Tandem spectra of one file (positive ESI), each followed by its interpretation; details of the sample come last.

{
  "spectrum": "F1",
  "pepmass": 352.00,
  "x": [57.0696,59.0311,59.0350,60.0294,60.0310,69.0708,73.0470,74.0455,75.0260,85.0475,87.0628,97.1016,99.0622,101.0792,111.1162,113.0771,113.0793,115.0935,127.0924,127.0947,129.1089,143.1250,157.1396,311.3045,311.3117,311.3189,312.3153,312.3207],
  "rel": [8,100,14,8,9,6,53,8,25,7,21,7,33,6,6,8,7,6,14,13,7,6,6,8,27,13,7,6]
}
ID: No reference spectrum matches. No formula scored well. Fragments with one fitting formula: 97.1016 C7H13+, 57.0696 C4H9+. It comes off at 1060 s.

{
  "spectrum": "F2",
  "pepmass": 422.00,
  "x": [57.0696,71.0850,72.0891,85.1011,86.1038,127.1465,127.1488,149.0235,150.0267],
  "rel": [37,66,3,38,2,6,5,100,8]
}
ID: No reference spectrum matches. No formula scored well. Fragments with one fitting formula: 85.1011 C6H13+, 57.0696 C4H9+. It comes off at 1060 s.

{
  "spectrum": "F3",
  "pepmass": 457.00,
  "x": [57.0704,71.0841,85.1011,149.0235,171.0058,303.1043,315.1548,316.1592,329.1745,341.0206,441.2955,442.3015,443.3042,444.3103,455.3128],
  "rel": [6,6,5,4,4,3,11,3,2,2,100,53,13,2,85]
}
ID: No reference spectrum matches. No formula scored well. Fragments with one fitting formula: 85.1011 C6H13+, 57.0704 C4H9+. It comes off at 1060 s.

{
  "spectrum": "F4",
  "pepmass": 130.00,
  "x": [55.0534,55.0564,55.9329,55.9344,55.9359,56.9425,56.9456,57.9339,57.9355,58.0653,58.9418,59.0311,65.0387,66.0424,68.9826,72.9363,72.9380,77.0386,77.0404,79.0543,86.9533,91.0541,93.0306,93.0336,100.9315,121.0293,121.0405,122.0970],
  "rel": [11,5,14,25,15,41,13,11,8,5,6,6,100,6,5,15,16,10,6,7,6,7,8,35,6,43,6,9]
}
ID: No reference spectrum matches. No formula scored well. It comes off at 1060 s.

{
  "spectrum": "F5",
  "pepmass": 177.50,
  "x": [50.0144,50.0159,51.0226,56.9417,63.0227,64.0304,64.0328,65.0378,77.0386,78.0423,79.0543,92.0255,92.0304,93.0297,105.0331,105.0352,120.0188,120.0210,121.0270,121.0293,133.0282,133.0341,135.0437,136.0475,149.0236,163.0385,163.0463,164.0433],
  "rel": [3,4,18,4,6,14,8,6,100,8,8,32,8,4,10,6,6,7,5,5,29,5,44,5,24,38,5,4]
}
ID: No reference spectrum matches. No formula scored well. It comes off at 1060 s.

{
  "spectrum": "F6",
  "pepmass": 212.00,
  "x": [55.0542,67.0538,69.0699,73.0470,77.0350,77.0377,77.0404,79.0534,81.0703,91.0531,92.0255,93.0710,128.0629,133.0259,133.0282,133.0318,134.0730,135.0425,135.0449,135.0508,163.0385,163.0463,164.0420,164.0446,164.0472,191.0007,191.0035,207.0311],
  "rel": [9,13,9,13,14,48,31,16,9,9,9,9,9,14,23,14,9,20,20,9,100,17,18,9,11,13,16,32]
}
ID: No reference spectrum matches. No formula scored well. It comes off at 1060 s.

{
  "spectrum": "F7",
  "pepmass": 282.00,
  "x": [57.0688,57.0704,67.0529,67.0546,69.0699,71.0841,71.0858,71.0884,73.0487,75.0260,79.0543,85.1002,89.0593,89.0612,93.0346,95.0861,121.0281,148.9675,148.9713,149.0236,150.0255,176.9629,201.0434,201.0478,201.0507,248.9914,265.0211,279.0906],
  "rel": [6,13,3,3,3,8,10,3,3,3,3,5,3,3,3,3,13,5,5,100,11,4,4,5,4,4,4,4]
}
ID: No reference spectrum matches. No formula scored well. Fragments with one fitting formula: 71.0858 C5H11+, 57.0704 C4H9+. It comes off at 1060 s.

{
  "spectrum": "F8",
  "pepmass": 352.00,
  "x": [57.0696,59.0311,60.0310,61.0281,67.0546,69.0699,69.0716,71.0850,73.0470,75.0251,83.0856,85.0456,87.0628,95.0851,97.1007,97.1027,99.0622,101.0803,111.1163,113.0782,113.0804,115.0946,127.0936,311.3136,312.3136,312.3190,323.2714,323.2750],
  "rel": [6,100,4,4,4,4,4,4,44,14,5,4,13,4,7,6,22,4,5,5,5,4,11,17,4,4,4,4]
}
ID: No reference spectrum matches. No formula scored well. Fragments with one fitting formula: 83.0856 C6H11+, 57.0696 C4H9+. It comes off at 1060 s.

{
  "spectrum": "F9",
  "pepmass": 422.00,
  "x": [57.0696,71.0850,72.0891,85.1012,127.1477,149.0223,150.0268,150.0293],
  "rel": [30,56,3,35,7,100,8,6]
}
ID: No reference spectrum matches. No formula scored well. Fragments with one fitting formula: 85.1012 C6H13+, 57.0696 C4H9+. It comes off at 1060 s.

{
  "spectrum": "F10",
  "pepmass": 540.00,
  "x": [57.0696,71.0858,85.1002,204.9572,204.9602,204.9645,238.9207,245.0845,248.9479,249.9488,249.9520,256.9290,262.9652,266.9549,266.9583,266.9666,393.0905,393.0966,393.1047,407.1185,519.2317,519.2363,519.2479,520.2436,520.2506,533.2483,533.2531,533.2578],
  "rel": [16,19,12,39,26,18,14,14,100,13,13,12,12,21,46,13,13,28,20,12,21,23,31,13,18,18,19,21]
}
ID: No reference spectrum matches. No formula scored well. Fragments with one fitting formula: 71.0858 C5H11+, 57.0696 C4H9+. It comes off at 1061 s.

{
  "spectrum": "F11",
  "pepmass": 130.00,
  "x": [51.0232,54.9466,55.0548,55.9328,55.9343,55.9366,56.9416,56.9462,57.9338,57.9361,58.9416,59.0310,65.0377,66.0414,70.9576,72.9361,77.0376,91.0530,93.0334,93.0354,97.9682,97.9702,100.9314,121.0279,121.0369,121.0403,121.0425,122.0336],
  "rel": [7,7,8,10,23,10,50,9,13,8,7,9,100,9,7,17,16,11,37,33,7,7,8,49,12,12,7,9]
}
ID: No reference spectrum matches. No formula scored well. It comes off at 1061 s.

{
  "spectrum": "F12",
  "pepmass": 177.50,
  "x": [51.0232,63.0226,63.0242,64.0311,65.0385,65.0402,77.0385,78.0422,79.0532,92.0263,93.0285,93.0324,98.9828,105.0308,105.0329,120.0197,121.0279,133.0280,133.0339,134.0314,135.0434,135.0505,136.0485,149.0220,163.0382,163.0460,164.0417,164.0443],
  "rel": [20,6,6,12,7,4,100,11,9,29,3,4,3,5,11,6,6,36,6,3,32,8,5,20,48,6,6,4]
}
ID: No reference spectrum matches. No formula scored well. It comes off at 1061 s.

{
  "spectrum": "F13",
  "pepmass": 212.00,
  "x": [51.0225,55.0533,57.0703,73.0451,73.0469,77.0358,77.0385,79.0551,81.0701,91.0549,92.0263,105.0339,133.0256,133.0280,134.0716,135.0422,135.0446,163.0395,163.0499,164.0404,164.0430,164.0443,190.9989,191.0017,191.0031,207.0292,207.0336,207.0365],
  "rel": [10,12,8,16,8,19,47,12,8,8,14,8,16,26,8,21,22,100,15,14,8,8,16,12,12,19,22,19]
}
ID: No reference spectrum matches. No formula scored well. Fragments with one fitting formula: 77.0385 C6H5+. It comes off at 1061 s.

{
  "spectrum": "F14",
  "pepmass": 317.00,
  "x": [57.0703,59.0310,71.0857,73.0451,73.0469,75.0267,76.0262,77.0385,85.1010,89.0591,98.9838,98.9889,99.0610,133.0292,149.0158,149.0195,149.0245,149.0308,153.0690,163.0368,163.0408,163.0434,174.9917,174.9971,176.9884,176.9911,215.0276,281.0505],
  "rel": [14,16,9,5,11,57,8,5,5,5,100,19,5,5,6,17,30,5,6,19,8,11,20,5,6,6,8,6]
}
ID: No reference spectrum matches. No formula scored well. Fragments with one fitting formula: 71.0857 C5H11+, 57.0703 C4H9+. It comes off at 1061 s.

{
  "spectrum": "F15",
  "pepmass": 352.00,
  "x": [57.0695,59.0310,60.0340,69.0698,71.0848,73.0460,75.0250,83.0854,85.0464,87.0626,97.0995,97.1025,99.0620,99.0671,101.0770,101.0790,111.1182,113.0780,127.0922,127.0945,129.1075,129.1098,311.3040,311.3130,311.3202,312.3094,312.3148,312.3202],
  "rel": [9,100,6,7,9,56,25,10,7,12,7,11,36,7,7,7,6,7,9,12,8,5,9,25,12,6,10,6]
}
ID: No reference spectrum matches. No formula scored well. Fragments with one fitting formula: 99.0671 C3H7N4+, 83.0854 C6H11+, 69.0698 C5H9+, 57.0695 C4H9+. It comes off at 1061 s.

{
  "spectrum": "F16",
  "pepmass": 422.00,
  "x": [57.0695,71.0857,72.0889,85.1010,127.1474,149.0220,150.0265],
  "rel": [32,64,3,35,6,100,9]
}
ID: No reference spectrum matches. No formula scored well. Fragments with one fitting formula: 85.1010 C6H13+, 71.0857 C5H11+, 57.0695 C4H9+. It comes off at 1061 s.

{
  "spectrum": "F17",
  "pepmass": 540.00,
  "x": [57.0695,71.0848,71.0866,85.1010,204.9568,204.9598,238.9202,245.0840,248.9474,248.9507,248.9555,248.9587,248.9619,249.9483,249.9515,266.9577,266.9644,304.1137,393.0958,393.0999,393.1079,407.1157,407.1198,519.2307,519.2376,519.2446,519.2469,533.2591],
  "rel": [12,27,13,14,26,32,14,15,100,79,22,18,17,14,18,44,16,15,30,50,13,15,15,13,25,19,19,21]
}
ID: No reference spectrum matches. No formula scored well. Fragments with one fitting formula: 85.1010 C6H13+, 57.0695 C4H9+. It comes off at 1061 s.

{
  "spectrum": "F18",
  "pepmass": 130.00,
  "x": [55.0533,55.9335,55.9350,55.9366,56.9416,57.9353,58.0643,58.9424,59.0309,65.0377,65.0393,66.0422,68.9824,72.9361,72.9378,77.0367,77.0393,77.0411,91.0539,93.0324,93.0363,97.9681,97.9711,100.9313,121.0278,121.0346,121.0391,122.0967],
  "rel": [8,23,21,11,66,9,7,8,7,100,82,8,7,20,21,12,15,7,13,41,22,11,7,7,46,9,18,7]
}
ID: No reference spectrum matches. No formula scored well. It comes off at 1061 s.

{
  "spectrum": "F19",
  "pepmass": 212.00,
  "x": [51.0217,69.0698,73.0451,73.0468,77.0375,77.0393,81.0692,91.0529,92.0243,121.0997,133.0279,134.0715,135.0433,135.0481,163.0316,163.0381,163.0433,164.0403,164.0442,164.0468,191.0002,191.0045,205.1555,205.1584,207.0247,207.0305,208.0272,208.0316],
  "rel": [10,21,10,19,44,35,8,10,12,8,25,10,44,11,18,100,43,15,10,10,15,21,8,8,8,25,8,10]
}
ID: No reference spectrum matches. No formula scored well. It comes off at 1061 s.

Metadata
Method: in-house method, reversed-phase LC-HRMS
Run type: blank
